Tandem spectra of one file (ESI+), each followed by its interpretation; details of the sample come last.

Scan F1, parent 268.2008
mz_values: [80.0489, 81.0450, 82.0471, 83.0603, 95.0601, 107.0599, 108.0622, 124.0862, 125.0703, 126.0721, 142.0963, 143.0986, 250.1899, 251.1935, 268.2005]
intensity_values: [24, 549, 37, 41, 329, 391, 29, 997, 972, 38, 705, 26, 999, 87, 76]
annotation: [null, "C4H5N2+", null, "C4H7N2+", "C5H7N2+", "C6H7N2+", null, "C6H10N3+", "C6H9N2O+", null, null, null, "C14H24N3O+", null, "precursor"]
Result: Tentatively CCCCCCCC(=O)NC(CO)Cc1cnc[nH]1 (C14H25N3O2, [M+H]+). Estimated probability 0.64. Retention time: 229 s.
Ranked candidates for C14H25N3O2 [M+H]+: CCCCCCCC(=O)NC(CO)Cc1cnc[nH]1 0.64; not listed 0.36

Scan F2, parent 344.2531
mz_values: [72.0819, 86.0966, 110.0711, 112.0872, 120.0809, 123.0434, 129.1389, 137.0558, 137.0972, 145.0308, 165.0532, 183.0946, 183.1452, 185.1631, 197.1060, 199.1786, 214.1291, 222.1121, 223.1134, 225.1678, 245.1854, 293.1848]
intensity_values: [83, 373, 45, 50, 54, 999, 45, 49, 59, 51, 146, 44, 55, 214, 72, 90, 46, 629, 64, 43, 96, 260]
annotation: [null, "C5H12N+", "C5H8N3+", "C5H10N3+", "C8H10N+", "C7H7O2+", "C7H17N2+", "C3H9N2O4+", null, null, null, null, null, null, null, null, null, null, null, null, "C12H25N2O3+", null]
Result: Likely formula C17H33N3O4 ([M+H]+, ion C17H34N3O4+). This scan alone may not settle the call. Estimated probability 0.85. Retention time: 222 s.

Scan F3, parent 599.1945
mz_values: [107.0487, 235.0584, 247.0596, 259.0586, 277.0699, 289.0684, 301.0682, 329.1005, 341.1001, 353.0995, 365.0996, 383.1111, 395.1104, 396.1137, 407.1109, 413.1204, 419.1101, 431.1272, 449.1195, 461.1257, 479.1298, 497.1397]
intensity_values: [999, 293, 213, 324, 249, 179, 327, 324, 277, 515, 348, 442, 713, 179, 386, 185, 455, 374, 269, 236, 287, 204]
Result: [M+H]+ of C27H34O15, probably Phloretin + C-Hex, C-Hex, O=C(CCc1ccc(O)cc1)c1c(O)c(C2OC(CO)C(O)C(O)C2O)c(O)c(C2OC(CO)C(O)C(O)C2O)c1O. Retention time: 227 s.

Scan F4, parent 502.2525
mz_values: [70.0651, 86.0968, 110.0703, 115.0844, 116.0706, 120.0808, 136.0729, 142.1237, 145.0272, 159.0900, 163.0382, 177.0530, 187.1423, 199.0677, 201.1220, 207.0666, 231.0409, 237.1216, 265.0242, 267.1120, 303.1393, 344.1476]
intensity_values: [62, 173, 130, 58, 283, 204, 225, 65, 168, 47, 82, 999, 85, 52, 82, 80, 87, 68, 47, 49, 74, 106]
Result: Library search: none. No formula scored well. By mass alone: 120.0808 C8H10N+, 116.0706 C5H10NO2+, 86.0968 C5H12N+, 70.0651 C4H8N+. Often a marker: 120.0808 (phenylalanine immonium), 86.0968 (leucine or isoleucine immonium); isomers are possible. Retention time: 233 s.

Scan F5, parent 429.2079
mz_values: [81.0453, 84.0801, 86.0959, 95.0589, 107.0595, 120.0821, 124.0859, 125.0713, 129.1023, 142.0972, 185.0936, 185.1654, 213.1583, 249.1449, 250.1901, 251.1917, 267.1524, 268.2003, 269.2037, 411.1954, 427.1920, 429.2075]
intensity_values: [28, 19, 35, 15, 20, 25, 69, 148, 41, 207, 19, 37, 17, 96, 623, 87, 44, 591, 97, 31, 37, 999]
annotation: [null, null, null, null, null, null, null, null, null, null, null, null, null, "C13H22NaO3+", null, null, null, null, null, null, null, "precursor"]
Result: Tentative composition C19H34NaO9+. This scan alone may not settle the call. Estimated probability 0.56. Retention time: 219 s.

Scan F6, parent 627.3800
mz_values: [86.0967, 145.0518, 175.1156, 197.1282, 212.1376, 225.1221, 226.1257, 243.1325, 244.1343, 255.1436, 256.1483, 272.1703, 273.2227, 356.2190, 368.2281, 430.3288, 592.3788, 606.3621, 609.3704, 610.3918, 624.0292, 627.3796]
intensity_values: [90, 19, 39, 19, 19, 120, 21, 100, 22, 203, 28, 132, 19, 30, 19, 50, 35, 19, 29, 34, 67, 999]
annotation: ["C5H12N+", null, null, "C10H17N2O2+", null, null, null, null, null, null, null, null, null, null, null, null, null, null, "C28H49N8O7+", null, null, "precursor"]
Result: Likely formula C28H50N8O8 ([M+H]+, ion C28H51N8O8+). This scan alone may not settle the call. Estimated probability 0.75. Retention time: 229 s.

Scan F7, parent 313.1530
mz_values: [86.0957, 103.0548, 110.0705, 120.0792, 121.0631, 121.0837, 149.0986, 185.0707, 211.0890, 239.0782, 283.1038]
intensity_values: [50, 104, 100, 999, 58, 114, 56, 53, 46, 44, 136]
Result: Ion formula C18H21N2O3+; adduct and structure open. This scan alone may not settle the call. Retention time: 220 s.

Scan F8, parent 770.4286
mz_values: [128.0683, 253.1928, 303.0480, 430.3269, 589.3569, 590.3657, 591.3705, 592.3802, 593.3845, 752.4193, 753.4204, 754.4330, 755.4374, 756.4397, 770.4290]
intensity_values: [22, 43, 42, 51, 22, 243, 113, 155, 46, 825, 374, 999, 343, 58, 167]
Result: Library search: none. No formula scored well. Precursor loses H2O to 752.4193, C6H12O6 to 590.3657. Retention time: 223 s.

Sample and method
Source given for the study: food metagenome
Acquired on: maXis
Sample: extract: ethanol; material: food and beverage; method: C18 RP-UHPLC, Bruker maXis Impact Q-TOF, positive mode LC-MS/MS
Title: Global Foodomics dataset 3500
